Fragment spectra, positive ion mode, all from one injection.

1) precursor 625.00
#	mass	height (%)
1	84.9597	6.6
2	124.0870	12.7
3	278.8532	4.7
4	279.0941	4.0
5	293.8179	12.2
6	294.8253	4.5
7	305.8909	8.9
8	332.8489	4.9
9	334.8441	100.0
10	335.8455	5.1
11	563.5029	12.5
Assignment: Reads as inorganic or metal-containing ion. (p = 0.80). tR 16.6 min.

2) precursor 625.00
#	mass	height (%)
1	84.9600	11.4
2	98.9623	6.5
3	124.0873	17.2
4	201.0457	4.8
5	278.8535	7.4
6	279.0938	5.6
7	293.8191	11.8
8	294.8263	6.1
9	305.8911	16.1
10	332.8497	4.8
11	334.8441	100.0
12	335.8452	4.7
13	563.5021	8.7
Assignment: Reads as inorganic or metal-containing ion. (p = 0.80). tR 16.6 min.

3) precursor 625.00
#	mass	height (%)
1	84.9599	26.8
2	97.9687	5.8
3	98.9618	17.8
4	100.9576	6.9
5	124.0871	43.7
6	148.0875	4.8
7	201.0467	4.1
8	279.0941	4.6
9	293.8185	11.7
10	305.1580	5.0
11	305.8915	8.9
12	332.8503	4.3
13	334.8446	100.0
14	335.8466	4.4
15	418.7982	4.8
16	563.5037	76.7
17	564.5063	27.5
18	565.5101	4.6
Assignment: Reads as inorganic or metal-containing ion. (p = 0.80). tR 16.6 min.

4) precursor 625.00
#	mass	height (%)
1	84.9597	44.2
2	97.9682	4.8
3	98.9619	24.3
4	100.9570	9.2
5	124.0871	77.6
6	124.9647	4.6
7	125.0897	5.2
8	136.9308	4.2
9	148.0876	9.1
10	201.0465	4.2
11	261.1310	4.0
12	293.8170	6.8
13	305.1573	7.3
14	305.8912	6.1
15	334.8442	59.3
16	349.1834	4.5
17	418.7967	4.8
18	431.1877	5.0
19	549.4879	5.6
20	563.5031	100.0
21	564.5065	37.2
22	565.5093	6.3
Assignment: Reads as inorganic or metal-containing ion. (p = 0.80). tR 16.6 min.

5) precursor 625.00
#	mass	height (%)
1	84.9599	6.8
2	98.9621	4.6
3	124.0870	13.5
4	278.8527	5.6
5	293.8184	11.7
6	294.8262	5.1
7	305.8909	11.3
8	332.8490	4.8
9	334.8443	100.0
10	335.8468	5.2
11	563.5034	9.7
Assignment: Reads as inorganic or metal-containing ion. (p = 0.80). tR 16.6 min.

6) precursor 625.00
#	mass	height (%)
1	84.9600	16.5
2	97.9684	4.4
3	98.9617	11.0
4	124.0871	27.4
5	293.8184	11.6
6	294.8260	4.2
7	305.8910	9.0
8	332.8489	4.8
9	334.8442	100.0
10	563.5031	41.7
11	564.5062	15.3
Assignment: Reads as inorganic or metal-containing ion. (p = 0.80). tR 16.6 min.

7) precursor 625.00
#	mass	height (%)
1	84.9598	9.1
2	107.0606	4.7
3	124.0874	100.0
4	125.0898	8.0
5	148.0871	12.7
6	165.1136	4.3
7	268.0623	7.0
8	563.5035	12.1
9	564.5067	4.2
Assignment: Reads as inorganic or metal-containing ion. This scan alone may not settle the call. (p = 0.78). tR 16.6 min.

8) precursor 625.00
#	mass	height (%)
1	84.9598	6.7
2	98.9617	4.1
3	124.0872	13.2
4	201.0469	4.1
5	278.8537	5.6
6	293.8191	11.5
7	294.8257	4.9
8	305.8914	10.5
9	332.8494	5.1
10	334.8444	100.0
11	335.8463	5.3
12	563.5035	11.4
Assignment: Reads as inorganic or metal-containing ion. (p = 0.80). tR 16.6 min.

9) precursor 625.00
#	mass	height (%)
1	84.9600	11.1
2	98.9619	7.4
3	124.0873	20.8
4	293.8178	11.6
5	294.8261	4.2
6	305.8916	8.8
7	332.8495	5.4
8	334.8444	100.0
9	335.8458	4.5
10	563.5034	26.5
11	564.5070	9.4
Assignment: Reads as inorganic or metal-containing ion. (p = 0.80). tR 16.6 min.

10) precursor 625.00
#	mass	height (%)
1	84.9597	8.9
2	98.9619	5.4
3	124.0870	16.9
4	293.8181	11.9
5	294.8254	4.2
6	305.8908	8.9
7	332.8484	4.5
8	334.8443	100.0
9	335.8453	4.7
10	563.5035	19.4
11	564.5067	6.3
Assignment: Reads as inorganic or metal-containing ion. (p = 0.80). tR 16.6 min.

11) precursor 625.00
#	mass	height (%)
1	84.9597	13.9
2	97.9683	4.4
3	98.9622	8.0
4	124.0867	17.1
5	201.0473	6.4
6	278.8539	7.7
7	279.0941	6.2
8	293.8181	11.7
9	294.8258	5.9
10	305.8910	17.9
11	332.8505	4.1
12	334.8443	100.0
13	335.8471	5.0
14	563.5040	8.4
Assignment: Reads as inorganic or metal-containing ion. (p = 0.80). tR 16.6 min.

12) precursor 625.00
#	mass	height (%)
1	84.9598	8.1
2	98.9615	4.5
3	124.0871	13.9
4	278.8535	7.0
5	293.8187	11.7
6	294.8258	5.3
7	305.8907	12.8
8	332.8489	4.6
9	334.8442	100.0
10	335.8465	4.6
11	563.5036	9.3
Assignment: Reads as inorganic or metal-containing ion. (p = 0.80). tR 16.6 min.

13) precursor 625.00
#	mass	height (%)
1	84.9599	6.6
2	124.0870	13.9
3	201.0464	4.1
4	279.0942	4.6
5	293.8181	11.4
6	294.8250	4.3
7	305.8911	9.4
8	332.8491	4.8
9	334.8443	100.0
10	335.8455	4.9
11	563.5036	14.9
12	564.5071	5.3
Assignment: Reads as inorganic or metal-containing ion. (p = 0.80). tR 16.6 min.

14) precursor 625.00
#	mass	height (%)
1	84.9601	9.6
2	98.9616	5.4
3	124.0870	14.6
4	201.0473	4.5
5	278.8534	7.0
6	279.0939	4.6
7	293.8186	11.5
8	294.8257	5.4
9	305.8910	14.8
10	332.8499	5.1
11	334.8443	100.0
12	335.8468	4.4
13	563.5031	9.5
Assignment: Reads as inorganic or metal-containing ion. (p = 0.80). tR 16.6 min.

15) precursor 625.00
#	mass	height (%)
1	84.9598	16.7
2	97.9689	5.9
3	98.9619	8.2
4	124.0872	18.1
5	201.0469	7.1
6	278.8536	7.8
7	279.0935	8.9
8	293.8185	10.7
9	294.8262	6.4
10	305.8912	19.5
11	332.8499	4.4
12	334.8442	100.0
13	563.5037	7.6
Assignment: Reads as inorganic or metal-containing ion. (p = 0.80). tR 16.6 min.

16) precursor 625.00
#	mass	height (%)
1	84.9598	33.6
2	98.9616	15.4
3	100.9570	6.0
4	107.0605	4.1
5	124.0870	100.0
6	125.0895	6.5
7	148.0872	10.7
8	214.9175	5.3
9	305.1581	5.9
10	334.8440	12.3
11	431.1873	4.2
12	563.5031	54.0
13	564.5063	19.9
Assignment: Reads as inorganic or metal-containing ion. This scan alone may not settle the call. (p = 0.78). tR 16.6 min.

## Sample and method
Source given for the study: cover crops
Preparation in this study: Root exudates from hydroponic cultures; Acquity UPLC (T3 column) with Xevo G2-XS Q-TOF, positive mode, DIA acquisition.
Setting: hydroponic
Method: UPLC T3 column, positive mode, Q-TOF DIA
Material: root exudate
Title: CoverCrop RootExudates LCMS/MS DIA
Repository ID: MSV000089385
